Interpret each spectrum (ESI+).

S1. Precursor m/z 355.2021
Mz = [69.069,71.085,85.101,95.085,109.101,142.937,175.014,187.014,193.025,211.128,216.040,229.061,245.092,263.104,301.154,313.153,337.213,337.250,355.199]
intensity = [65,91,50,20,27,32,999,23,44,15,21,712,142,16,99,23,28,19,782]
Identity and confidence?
C19H32O4P+; most likely C19H31O4P as [M+H]+. No structure assigned. Class: Organic phosphoric acids and derivatives. RT 10.0 min.
Assigned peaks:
  69.069 C5H9+
  71.085 C5H11+
  85.101 C6H13+
  175.014 C6H8O4P+
  229.061 C10H14O4P+
  245.092 C11H18O4P+
  301.154 C15H26O4P+ (loss of C4H6)
  355.199 C19H32O4P+ (precursor)

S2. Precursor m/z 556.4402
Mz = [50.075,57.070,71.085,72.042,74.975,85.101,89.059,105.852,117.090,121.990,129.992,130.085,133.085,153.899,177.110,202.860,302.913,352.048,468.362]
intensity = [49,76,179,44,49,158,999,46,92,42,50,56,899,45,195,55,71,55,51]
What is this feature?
[M+NH4]+ of C28H58O9; probably Octaethylene glycol monododecyl ether, CCCCCCCCCCCCOCCOCCOCCOCCOCCOCCOCCOCCO or a near isomer. Class: Organooxygen compounds. RT 11.1 min.
Assigned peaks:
  57.070 C4H9+
  71.085 C5H11+
  85.101 C6H13+
  89.059 C4H9O2+
  117.090 C6H13O2+
  133.085 C6H13O3+
  177.110 C8H17O4+
Chance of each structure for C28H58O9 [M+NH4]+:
  72% Octaethylene glycol monododecyl ether, CCCCCCCCCCCCOCCOCCOCCOCCOCCOCCOCCOCCO
  28% something else

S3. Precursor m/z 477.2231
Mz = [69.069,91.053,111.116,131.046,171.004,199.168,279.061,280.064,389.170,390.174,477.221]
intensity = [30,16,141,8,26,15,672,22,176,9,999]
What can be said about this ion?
[M+Na]+ of C27H34O6; a weak lead is CC(C)C(=O)OCC(C)(C)C(OC(=O)c1ccccc1C(=O)OCc1ccccc1)C(C)C or something close to it. Class: Benzene and substituted derivatives. RT 10.4 min.
Assigned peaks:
  69.069 C5H9+
  111.116 C8H15+
  279.061 C15H12NaO4+
  389.170 C23H26NaO4+ (loss of C4H8O2)
  477.221 C27H34NaO6+ (precursor)
Chance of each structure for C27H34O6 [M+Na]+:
  56% CC(C)C(=O)OCC(C)(C)C(OC(=O)c1ccccc1C(=O)OCc1ccccc1)C(C)C
  8% CCCC(=O)OCC(C)(C)C(OC(=O)c1ccccc1C(=O)OCc1ccccc1)C(C)C
  3% CC(C)C(=O)OC(C(C)C)C(C)(C)COC(=O)c1ccccc1C(=O)OCc1ccccc1 (in silico)
  33% something else

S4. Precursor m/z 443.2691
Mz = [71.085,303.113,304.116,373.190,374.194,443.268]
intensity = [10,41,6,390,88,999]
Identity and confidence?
Best ion formula, uncertain: C27H40O3P+. RT 10.9 min.
Assigned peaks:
  303.113 C17H20O3P+
  373.190 C22H30O3P+ (loss of C5H10)
  443.268 C27H40O3P+ (precursor)
Chance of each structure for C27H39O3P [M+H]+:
  8% CCC(C)(C)c1ccc2c(c1)OP(=O)(O)c1c-2cc(C(C)(C)CC)cc1C(C)(C)CC
  6% CCC(C)(C)c1cc2c(c(C(C)(C)CC)c1)OP(=O)(O)c1cc(C(C)(C)CC)ccc1-2
  86% something else

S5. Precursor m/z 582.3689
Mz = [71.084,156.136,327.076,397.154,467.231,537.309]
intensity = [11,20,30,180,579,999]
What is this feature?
Losses from the precursor: C2H7N to 537.309. Ranked ion formulas (unconfirmed): C35H53NO4P+, score 0.73. Under C35H53NO4P+: main product ions: 537.309 C33H46O4P+, 467.231 C28H36O4P+, 397.154 C23H26O4P+. RT 11.8 min.

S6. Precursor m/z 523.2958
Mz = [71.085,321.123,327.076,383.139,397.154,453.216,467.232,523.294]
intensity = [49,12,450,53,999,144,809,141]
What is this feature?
Best ion formula, uncertain: C32H44O4P+. RT 11.6 min.
Assigned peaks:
  71.085 C5H11+
  327.076 C18H16O4P+
  383.139 C22H24O4P+
  397.154 C23H26O4P+
  453.216 C27H34O4P+ (loss of C5H10)
  467.232 C28H36O4P+ (loss of C4H8)
  523.294 C32H44O4P+ (precursor)
Chance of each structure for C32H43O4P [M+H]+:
  12% CCC(C)(C)c1ccc(OP(=O)(Oc2ccc(C(C)(C)C)cc2)Oc2ccc(C(C)(C)CC)cc2)cc1 (in silico)
  88% something else

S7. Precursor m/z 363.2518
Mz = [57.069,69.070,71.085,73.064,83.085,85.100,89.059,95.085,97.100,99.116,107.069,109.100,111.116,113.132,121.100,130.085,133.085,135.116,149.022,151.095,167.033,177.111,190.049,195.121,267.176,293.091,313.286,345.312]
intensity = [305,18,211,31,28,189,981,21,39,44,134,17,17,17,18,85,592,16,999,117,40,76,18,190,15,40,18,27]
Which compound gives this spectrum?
C22H35O4+; most likely C22H34O4 as [M+H]+. No structure assigned. Class: Benzene and substituted derivatives. RT 10.9 min.
Assigned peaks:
  57.069 C4H9+
  71.085 C5H11+
  85.100 C6H13+
  99.116 C7H15+
  107.069 C4H11O3+
  149.022 C8H5O3+
  151.095 C6H15O4+
Chance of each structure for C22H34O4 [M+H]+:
  20% Diisoheptyl phthalate, CC(C)CCCCOC(=O)c1ccccc1C(=O)OCCCCC(C)C
  20% Diheptyl phthalate, CCCCCCCOC(=O)c1ccccc1C(=O)OCCCCCCC
  5% bis(2,4-dimethylpentan-3-yl) benzene-1,2-dicarboxylate, CC(C)C(OC(=O)c1ccccc1C(=O)OC(C(C)C)C(C)C)C(C)C
  55% something else

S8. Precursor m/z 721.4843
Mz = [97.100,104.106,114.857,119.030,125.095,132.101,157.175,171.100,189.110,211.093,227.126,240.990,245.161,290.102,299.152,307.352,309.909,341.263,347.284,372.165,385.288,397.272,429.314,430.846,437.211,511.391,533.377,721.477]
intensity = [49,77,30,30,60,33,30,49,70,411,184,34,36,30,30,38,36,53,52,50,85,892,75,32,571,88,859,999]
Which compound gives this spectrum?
By mass alone: 171.100 C9H15O3+, 125.095 C8H13O+, 104.106 C5H14NO+. RT 11.4 min.

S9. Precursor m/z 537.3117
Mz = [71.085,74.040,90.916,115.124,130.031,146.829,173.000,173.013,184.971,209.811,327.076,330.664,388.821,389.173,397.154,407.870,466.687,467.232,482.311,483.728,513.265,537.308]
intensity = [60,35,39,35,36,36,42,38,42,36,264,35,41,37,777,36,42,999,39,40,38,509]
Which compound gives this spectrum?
C33H46O4P+; most likely C33H45O4P as [M+H]+. No structure assigned. RT 11.6 min.
Assigned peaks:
  71.085 C5H11+
  173.000 C6H6O4P+
  327.076 C18H16O4P+
  397.154 C23H26O4P+
  467.232 C28H36O4P+ (loss of C5H10)
  537.308 C33H46O4P+ (precursor)
Chance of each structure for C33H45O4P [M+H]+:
  49% tris[4-(2-methylbutan-2-yl)phenyl] phosphate, CCC(C)(C)c1ccc(OP(=O)(Oc2ccc(C(C)(C)CC)cc2)Oc2ccc(C(C)(C)CC)cc2)cc1
  5% tris[2-(2-methylbutan-2-yl)phenyl] phosphate, CCC(C)(C)c1ccccc1OP(=O)(Oc1ccccc1C(C)(C)CC)Oc1ccccc1C(C)(C)CC
  46% something else

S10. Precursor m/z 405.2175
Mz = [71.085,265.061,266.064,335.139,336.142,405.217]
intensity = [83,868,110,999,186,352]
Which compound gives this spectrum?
C23H34O4P+; most likely C23H33O4P as [M+H]+. No structure assigned. Class: Organic phosphoric acids and derivatives. RT 10.6 min.
Assigned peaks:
  71.085 C5H11+
  265.061 C13H14O4P+
  335.139 C18H24O4P+ (loss of C5H10)
  405.217 C23H34O4P+ (precursor)
Chance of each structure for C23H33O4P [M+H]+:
  17% CCC(C)(C)c1ccc(OP(=O)(OC)Oc2ccc(C(C)(C)CC)cc2)cc1 (in silico)
  83% something else

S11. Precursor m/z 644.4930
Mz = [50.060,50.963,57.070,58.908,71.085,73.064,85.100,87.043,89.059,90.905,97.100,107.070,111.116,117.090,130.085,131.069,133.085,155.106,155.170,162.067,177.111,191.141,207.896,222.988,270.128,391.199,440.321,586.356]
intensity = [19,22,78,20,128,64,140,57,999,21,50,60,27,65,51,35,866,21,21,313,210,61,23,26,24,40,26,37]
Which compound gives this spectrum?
[M+NH4]+ of C32H66O11; a weak lead is CCCCCCCCCCCCOCCOCCOCCOCCOCCOCCOCCOCCOCCOCCO or something close to it. Class: Organooxygen compounds. RT 11.2 min.
Assigned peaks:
  57.070 C4H9+
  71.085 C5H11+
  73.064 C4H9O+
  85.100 C6H13+
  87.043 C4H7O2+
  89.059 C4H9O2+
  97.100 C7H13+
  107.070 C4H11O3+
  117.090 C6H13O2+
  133.085 C6H13O3+
  162.067 C10H10O2+•
  177.111 C8H17O4+
  191.141 C13H19O+
Chance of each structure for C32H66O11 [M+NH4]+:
  36% CCCCCCCCCCCCOCCOCCOCCOCCOCCOCCOCCOCCOCCOCCO
  64% something else

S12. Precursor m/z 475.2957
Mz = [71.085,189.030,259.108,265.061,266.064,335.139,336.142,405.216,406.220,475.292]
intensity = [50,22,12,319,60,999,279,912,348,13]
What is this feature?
Best ion formula, uncertain: C28H44O4P+. Class: Organic phosphoric acids and derivatives. RT 11.2 min.
Assigned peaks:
  71.085 C5H11+
  265.061 C13H14O4P+
  335.139 C18H24O4P+
  405.216 C23H34O4P+ (loss of C5H10)
  475.292 C28H44O4P+ (precursor)

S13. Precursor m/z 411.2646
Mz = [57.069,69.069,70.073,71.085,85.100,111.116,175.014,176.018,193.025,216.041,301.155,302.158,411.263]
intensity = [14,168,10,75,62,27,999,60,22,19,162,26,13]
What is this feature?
By mass alone: 85.100 C6H13+, 71.085 C5H11+, 69.069 C5H9+. Ranked ion formulas (unconfirmed): C23H40O4P+, score 0.37. RT 10.8 min.

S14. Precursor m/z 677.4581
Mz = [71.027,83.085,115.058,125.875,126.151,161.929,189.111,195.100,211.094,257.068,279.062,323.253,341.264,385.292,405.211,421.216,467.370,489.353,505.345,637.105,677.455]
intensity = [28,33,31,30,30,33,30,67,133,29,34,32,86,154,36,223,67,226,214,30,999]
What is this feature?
Best ion formula, uncertain: C37H66NaO9+. RT 11.4 min.
Assigned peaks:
  83.085 C6H11+
  189.111 C9H17O4+
  195.100 C11H15O3+
  211.094 C11H15O4+
  323.253 C18H36NaO3+
  341.264 C18H38NaO4+
  385.292 C22H41O5+
  421.216 C21H34NaO7+
  467.370 C28H51O5+
  489.353 C30H49O5+
  505.345 C28H50NaO6+
  677.455 C37H66NaO9+ (precursor)

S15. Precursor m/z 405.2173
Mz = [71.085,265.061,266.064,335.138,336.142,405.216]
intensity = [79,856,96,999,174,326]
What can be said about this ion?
C23H34O4P+; most likely C23H33O4P as [M+H]+. No structure assigned. Class: Organic phosphoric acids and derivatives. RT 11.3 min.
Assigned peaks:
  71.085 C5H11+
  265.061 C13H14O4P+
  335.138 C18H24O4P+ (loss of C5H10)
  405.216 C23H34O4P+ (precursor)
Chance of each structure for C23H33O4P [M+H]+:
  17% CCC(C)(C)c1ccc(OP(=O)(OC)Oc2ccc(C(C)(C)CC)cc2)cc1 (in silico)
  83% something else

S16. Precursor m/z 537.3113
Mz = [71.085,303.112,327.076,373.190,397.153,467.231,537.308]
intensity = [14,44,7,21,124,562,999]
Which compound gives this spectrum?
Best ion formula, uncertain: C33H46O4P+. Class: Organic phosphoric acids and derivatives. RT 11.6 min.
Assigned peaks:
  303.112 C17H20O3P+
  397.153 C23H26O4P+
  467.231 C28H36O4P+ (loss of C5H10)
  537.308 C33H46O4P+ (precursor)
Chance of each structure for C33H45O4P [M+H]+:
  36% tris[4-(2-methylbutan-2-yl)phenyl] phosphate, CCC(C)(C)c1ccc(OP(=O)(Oc2ccc(C(C)(C)CC)cc2)Oc2ccc(C(C)(C)CC)cc2)cc1
  10% tris[2-(2-methylbutan-2-yl)phenyl] phosphate, CCC(C)(C)c1ccccc1OP(=O)(Oc1ccccc1C(C)(C)CC)Oc1ccccc1C(C)(C)CC
  4% tris(2-pentylphenyl) phosphate, CCCCCc1ccccc1OP(=O)(Oc1ccccc1CCCCC)Oc1ccccc1CCCCC
  4% tris(4-pentylphenyl) phosphate, CCCCCc1ccc(OP(=O)(Oc2ccc(CCCCC)cc2)Oc2ccc(CCCCC)cc2)cc1
  46% something else

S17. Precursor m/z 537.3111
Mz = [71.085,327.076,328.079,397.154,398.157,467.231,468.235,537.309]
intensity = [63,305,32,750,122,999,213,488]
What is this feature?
[M+H]+ of C33H45O4P; a weak lead is tris[4-(2-methylbutan-2-yl)phenyl] phosphate, CCC(C)(C)c1ccc(OP(=O)(Oc2ccc(C(C)(C)CC)cc2)Oc2ccc(C(C)(C)CC)cc2)cc1 or something close to it. RT 11.9 min.
Assigned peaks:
  71.085 C5H11+
  327.076 C18H16O4P+
  397.154 C23H26O4P+
  467.231 C28H36O4P+ (loss of C5H10)
  537.309 C33H46O4P+ (precursor)
Chance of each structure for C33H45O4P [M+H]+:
  42% tris[4-(2-methylbutan-2-yl)phenyl] phosphate, CCC(C)(C)c1ccc(OP(=O)(Oc2ccc(C(C)(C)CC)cc2)Oc2ccc(C(C)(C)CC)cc2)cc1
  10% tris[2-(2-methylbutan-2-yl)phenyl] phosphate, CCC(C)(C)c1ccccc1OP(=O)(Oc1ccccc1C(C)(C)CC)Oc1ccccc1C(C)(C)CC
  48% something else

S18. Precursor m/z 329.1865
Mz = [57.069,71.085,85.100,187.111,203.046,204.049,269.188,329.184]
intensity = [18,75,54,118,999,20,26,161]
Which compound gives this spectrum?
By mass alone: 85.100 C6H13+, 71.085 C5H11+. Ranked ion formulas (unconfirmed): C17H30O4P+, score 0.22; C22H26NaO+, score 0.10. RT 10.0 min.

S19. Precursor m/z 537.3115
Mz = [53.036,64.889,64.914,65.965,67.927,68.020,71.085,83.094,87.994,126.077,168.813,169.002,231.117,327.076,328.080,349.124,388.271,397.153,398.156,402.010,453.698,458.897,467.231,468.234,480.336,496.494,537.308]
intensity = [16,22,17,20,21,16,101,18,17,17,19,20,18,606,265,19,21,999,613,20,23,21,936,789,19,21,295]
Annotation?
[M+H]+ of C33H45O4P; a weak lead is tris[4-(2-methylbutan-2-yl)phenyl] phosphate, CCC(C)(C)c1ccc(OP(=O)(Oc2ccc(C(C)(C)CC)cc2)Oc2ccc(C(C)(C)CC)cc2)cc1 or something close to it. RT 11.7 min.
Assigned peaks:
  71.085 C5H11+
  327.076 C18H16O4P+
  397.153 C23H26O4P+
  467.231 C28H36O4P+ (loss of C5H10)
  537.308 C33H46O4P+ (precursor)
Chance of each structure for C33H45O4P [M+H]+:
  42% tris[4-(2-methylbutan-2-yl)phenyl] phosphate, CCC(C)(C)c1ccc(OP(=O)(Oc2ccc(C(C)(C)CC)cc2)Oc2ccc(C(C)(C)CC)cc2)cc1
  10% tris[2-(2-methylbutan-2-yl)phenyl] phosphate, CCC(C)(C)c1ccccc1OP(=O)(Oc1ccccc1C(C)(C)CC)Oc1ccccc1C(C)(C)CC
  48% something else

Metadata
Source given for the study: environmental samples
Instrument: LTQ Orbitrap Elite
Study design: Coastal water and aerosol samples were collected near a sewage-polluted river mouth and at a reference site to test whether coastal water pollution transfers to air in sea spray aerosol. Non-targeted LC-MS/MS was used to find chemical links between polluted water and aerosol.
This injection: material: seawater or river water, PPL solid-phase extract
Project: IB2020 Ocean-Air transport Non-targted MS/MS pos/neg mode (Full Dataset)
